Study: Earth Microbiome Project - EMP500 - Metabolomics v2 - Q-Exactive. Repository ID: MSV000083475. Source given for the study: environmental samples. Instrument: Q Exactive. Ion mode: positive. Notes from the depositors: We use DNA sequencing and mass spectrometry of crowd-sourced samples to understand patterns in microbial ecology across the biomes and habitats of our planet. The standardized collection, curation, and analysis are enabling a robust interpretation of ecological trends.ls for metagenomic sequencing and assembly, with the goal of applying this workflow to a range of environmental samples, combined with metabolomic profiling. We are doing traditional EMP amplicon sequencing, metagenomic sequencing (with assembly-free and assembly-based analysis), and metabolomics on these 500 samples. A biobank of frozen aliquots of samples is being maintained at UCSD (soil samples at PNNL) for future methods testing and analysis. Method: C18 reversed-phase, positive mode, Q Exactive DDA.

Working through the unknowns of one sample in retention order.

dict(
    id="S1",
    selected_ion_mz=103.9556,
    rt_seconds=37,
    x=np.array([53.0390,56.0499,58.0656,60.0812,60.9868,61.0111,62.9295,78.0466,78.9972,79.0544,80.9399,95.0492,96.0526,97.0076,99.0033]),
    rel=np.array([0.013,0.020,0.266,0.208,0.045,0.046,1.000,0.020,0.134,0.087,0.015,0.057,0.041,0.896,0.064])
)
Not annotated.

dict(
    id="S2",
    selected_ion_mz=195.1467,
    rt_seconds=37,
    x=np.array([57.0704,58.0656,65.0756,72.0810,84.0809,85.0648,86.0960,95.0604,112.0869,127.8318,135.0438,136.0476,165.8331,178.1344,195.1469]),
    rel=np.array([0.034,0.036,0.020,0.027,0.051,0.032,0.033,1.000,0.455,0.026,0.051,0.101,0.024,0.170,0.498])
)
The ion is C9H20N2NaO+. Another ion of the same compound would help confirm this.

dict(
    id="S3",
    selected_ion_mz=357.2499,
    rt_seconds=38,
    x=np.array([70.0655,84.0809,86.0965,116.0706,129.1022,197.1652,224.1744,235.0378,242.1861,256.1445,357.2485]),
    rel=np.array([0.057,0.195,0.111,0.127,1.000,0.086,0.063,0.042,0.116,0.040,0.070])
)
[M+H]+ of C17H32N4O4; a weak lead is Lys-Leu-Pro, CC(C)CC(NC(=O)C(N)CCCCN)C(=O)N1CCCC1C(=O)O or something close to it. Likely class: Carboxylic acids and derivatives.
Peak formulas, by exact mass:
- 357.2485: C17H33N4O4+ precursor
- 242.1861: C12H24N3O2+
- 197.1652: C11H21N2O+
- 129.1022: C6H13N2O+
- 116.0706: C5H10NO2+
- 86.0965: C5H12N+
- 84.0809: C5H10N+
- 70.0655: C4H8N+
Candidates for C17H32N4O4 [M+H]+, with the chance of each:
- Lys-Leu-Pro, CC(C)CC(NC(=O)C(N)CCCCN)C(=O)N1CCCC1C(=O)O (11%)
- Lys-Ile-Pro, CCC(C)C(NC(=O)C(N)CCCCN)C(=O)N1CCCC1C(=O)O (11%)
- none of these (78%)

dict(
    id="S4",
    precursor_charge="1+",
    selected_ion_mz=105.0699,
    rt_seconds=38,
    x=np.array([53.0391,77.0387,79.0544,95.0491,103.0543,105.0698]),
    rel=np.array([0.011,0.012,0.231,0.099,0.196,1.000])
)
The ion is C8H9+.

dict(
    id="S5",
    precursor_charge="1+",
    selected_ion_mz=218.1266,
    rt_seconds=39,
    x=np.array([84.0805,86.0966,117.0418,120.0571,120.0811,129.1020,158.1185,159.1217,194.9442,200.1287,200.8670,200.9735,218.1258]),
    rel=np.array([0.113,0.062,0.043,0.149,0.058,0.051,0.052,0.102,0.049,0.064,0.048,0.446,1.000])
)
The ion is C10H17N3NaO+. Another ion of the same compound would help confirm this.

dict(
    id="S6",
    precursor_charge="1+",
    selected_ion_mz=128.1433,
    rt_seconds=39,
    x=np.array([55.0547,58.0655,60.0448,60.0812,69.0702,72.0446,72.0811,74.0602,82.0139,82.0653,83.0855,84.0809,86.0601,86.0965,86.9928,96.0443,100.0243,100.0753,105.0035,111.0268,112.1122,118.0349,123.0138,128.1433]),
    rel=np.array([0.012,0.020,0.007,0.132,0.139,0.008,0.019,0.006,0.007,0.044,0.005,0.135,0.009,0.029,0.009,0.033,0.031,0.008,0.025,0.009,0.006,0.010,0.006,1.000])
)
C8H18N+; most likely C8H17N as [M+H]+. No structure assigned. Likely class: Organonitrogen compounds.
Peak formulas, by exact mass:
- 128.1433: C8H18N+ precursor
- 112.1122: C7H14N+ loss of CH4
- 86.0965: C5H12N+ loss of C3H6
- 84.0809: C5H10N+ loss of C3H8
- 72.0811: C4H10N+ loss of C4H8
- 69.0702: C5H9+ loss of C3H9N
- 60.0812: C3H10N+ loss of C5H8
- 58.0655: C3H8N+ loss of C5H10
- 55.0547: C4H7+ loss of C4H11N

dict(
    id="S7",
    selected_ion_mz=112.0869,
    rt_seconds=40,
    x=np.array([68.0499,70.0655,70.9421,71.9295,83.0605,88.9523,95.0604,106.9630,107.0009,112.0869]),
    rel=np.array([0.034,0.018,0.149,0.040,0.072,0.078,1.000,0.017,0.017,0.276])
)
[M+H]+ of C5H9N3, probably Histamine, NCCc1c[nH]cn1. Likely class: Organonitrogen compounds.
Peak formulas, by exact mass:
- 112.0869: C5H10N3+ precursor
- 95.0604: C5H7N2+ loss of NH3
- 83.0605: C4H7N2+ loss of CH3N
Candidates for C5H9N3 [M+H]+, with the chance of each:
- Histamine, NCCc1c[nH]cn1 (88%)
- none of these (12%)

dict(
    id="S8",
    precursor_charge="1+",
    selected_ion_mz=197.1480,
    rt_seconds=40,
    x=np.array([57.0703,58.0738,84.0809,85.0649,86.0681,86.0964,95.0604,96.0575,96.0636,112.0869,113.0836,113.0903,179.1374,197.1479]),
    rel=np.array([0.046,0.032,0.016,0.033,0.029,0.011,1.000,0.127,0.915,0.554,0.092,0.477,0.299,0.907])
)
The ion is C10H18N3O+. The selected precursor is its M+1 isotope peak.

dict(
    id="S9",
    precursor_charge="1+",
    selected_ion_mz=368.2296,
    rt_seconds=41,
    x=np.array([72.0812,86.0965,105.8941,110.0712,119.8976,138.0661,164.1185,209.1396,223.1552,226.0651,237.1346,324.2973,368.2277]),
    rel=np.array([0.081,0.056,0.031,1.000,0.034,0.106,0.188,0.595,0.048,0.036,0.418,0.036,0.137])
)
C17H30N5O4+; most likely C17H29N5O4 as [M+H]+. No structure assigned.
Peak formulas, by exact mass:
- 368.2277: C17H30N5O4+ precursor
- 237.1346: C11H17N4O2+
- 223.1552: C11H19N4O+
- 209.1396: C10H17N4O+
- 164.1185: C9H14N3+
- 138.0661: C6H8N3O+
- 110.0712: C5H8N3+
- 86.0965: C5H12N+
- 72.0812: C4H10N+
Candidates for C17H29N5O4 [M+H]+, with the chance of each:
- CCC(C)C(NC(=O)C(NC(=O)C(N)Cc1cnc[nH]1)C(C)C)C(=O)O (17%)
- CC(C)CC(NC(=O)C(NC(=O)C(N)Cc1cnc[nH]1)C(C)C)C(=O)O (6%)
- none of these (77%)

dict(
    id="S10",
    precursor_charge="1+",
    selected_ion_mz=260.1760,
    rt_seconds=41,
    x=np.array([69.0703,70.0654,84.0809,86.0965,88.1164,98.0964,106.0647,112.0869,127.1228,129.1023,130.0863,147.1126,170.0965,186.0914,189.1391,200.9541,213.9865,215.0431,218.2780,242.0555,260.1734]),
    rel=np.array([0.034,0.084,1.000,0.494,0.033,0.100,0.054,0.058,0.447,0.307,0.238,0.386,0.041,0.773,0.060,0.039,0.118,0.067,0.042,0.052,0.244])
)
Ion formula probably C15H22N3O+. Another ion of the same compound would help confirm this.
Peak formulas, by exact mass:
- 260.1734: C15H22N3O+ precursor
- 189.1391: C12H17N2+ loss of C3H5NO
- 186.0914: C12H12NO+ loss of C3H10N2
- 170.0965: C12H12N+ loss of C3H10N2O
- 129.1023: C6H13N2O+
- 127.1228: C7H15N2+
- 112.0869: C5H10N3+
- 106.0647: C7H8N+
- 98.0964: C6H12N+
- 86.0965: C5H12N+
- 84.0809: C5H10N+
- 70.0654: C4H8N+

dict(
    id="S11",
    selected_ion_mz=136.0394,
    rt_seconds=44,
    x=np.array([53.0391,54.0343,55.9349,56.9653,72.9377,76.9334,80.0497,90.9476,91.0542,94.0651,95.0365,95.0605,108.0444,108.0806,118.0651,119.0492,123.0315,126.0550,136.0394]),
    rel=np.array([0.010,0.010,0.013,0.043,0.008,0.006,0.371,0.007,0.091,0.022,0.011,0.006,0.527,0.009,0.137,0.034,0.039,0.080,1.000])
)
Tentatively 5-Aminosalicylic acid, Nc1ccc(O)c(C(=O)O)c1 (C7H7NO3, [M+H-H2O]+). Likely class: Benzene and substituted derivatives.
Peak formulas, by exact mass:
- 136.0394: C7H6NO2+ precursor
- 108.0444: C6H6NO+ loss of CO
- 80.0497: C5H6N+ loss of C2O2
Candidates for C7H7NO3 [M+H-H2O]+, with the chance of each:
- 5-Aminosalicylic acid, Nc1ccc(O)c(C(=O)O)c1 (63%)
- 3-Hydroxyanthranilic acid, Nc1c(O)cccc1C(=O)O (6%)
- 3-aminosalicylic acid, Nc1cccc(C(=O)O)c1O (4%)
- none of these (27%)

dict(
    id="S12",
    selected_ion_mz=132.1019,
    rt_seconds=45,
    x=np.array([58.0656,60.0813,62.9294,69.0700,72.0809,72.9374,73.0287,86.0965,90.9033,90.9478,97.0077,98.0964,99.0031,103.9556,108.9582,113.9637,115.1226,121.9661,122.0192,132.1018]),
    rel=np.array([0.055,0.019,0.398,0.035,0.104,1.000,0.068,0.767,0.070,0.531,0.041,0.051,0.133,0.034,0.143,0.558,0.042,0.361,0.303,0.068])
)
The ion is C6H14NO2+. Some main peaks are unassigned, so the spectrum may be mixed.

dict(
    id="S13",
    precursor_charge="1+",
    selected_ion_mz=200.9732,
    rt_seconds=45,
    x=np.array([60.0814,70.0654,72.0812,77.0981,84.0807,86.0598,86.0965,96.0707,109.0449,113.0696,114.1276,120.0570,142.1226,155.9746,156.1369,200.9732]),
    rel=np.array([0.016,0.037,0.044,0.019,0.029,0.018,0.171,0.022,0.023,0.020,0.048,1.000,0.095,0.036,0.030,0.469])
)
Probably not a sample metabolite as such: calcium adduct ion, CaC8H3NO3+. A better scan would help confirm this.

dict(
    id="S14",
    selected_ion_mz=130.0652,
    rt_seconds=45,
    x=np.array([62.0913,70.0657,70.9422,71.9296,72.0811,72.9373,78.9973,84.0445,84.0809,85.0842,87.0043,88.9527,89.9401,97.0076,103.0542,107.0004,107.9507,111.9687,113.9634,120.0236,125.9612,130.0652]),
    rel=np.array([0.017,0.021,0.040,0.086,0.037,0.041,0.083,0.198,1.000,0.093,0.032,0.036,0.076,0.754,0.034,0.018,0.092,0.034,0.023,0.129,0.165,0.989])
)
Ion formula probably C9H8N+. A better scan would help confirm this. Some main peaks are unassigned, so the spectrum may be mixed.

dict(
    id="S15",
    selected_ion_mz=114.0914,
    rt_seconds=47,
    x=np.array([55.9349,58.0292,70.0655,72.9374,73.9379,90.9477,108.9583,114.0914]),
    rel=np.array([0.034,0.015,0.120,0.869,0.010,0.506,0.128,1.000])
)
Ion formula probably C6H12NO+. Some main peaks are unassigned, so the spectrum may be mixed.

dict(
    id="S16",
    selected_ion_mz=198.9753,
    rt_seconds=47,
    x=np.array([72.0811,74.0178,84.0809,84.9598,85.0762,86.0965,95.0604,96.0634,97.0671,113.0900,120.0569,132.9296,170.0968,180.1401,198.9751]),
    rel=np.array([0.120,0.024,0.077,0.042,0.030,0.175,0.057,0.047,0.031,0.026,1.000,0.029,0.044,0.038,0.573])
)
Unassigned.
